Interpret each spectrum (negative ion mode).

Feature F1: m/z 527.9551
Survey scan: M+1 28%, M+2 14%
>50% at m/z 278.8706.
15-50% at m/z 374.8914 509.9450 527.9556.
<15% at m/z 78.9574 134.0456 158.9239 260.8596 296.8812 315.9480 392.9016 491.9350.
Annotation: Likely inorganic or metal-containing ion. Estimated probability 0.80. RT = 9.7 min Collision energy 35.

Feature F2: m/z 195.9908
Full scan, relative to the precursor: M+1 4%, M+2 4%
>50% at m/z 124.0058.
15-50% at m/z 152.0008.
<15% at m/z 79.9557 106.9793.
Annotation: C4H6NO6S-; most likely C4H7NO6S as [M-H]-. No structure assigned. Much of the strong signal is not assigned to this ion. RT = 9.6 min Collision energy 35.

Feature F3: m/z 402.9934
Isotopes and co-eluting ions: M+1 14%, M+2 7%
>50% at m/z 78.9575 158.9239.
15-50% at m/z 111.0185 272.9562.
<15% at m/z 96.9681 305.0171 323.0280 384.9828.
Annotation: Ion formula C9H13N2O12P2-; adduct and structure open. Much of the strong signal is not assigned to this ion. RT = 9.7 min Collision energy 35.

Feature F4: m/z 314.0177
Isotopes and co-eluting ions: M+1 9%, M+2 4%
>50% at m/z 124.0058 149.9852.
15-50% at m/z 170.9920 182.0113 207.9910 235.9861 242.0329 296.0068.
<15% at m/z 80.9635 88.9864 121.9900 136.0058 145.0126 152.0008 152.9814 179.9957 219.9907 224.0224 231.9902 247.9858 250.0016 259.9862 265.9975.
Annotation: Ion formula C8H12NO10S-; adduct and structure open. A better scan would help confirm this. RT = 9.8 min Collision energy 35.

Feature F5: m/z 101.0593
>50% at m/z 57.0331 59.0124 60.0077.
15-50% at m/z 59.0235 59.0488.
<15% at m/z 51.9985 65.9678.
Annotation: Neutral losses: C3H6 to 59.0124. No confident formula. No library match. The spectrum may be mixed. RT = 9.5 min Collision energy 35.

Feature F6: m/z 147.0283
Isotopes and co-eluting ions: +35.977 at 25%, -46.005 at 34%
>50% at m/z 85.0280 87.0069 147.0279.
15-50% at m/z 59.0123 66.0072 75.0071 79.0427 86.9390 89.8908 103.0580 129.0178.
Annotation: Neutral losses: H2O to 129.0178, C2H4O2 to 87.0069. No confident formula. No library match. RT = 9.6 min Collision energy 35.

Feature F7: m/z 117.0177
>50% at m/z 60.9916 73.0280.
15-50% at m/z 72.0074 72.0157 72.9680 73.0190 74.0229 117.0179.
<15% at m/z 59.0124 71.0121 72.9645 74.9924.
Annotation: Neutral losses: CO2 to 73.0280. No confident formula. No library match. The spectrum may be mixed. RT = 9.4 min Collision energy 35.

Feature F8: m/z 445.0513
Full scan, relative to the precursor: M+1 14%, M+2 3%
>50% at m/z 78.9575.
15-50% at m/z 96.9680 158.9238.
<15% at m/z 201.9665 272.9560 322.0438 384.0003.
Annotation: Likely Cdp-ethanolamine, NCCOP(=O)(O)OP(=O)(O)OCC1OC(n2ccc(N)nc2=O)C(O)C1O (C11H20N4O11P2, [M-H]-). Much of the strong signal is not assigned to this ion. RT = 9.4 min Collision energy 35.

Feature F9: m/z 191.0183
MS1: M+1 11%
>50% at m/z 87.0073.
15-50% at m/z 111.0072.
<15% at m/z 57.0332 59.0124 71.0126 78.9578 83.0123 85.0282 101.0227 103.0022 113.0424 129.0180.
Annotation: C6H7O7-; most likely C6H8O7 as [M-H]-. No structure assigned. RT = 9.4 min Collision energy 35.

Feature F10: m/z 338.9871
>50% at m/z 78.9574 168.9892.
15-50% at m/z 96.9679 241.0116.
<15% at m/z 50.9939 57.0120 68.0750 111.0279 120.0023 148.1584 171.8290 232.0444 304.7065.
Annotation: Ion formula C6H13O12P2-; adduct and structure open. Much of the strong signal is not assigned to this ion. RT = 9.3 min Collision energy 35.

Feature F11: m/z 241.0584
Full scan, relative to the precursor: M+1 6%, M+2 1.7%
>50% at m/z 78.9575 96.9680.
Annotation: C6H14N2O6P-; most likely C6H15N2O6P as [M-H]-. No structure assigned. Much of the strong signal is not assigned to this ion. RT = 9.8 min Collision energy 35.

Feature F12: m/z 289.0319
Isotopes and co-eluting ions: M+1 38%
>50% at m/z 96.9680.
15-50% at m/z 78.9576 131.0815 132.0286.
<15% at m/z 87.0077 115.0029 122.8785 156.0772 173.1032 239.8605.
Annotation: Low-mass fragments fit 156.0772 C6H10N3O2-, 115.0029 C4H3O4-. No confident formula. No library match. RT = 9.6 min Collision energy 35.

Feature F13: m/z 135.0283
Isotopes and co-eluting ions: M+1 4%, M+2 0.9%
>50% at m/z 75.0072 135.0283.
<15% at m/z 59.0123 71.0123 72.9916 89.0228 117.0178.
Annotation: Neutral losses: CH2O2 to 89.0228, C2H4O2 to 75.0072. No confident formula. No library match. RT = 9.7 min Collision energy 35.

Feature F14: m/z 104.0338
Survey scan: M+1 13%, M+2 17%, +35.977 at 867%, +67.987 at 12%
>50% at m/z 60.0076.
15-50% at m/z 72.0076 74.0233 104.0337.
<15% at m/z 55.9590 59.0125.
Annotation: Neutral losses: CH2O to 74.0233, CH4O to 72.0076. No confident formula. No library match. RT = 9.5 min Collision energy 35.

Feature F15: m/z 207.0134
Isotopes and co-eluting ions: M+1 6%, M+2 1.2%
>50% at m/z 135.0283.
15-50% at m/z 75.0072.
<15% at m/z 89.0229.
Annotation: Best ion formula, uncertain: C6H7O8-. A better scan would help confirm this. Much of the strong signal is not assigned to this ion. RT = 9.6 min Collision energy 35.

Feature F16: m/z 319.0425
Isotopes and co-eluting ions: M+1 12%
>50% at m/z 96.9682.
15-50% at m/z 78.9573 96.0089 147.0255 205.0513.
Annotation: C8H16O11P-; most likely C8H17O11P as [M-H]-. No structure assigned. Much of the strong signal is not assigned to this ion. RT = 9.5 min Collision energy 35.

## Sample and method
Source: Mus musculus
Instrument: Thermo Q Exactive Orbitrap
Preparation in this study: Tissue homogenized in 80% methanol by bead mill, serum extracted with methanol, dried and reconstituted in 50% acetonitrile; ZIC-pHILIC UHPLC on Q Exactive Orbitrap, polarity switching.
Treatment: 13C-glucose infusion of dam for 3 hours
Time: embryonic day 15
Genotype: wild type dam
Health: normal pregnancy (euglycemic)
Material: fetal brain
Study: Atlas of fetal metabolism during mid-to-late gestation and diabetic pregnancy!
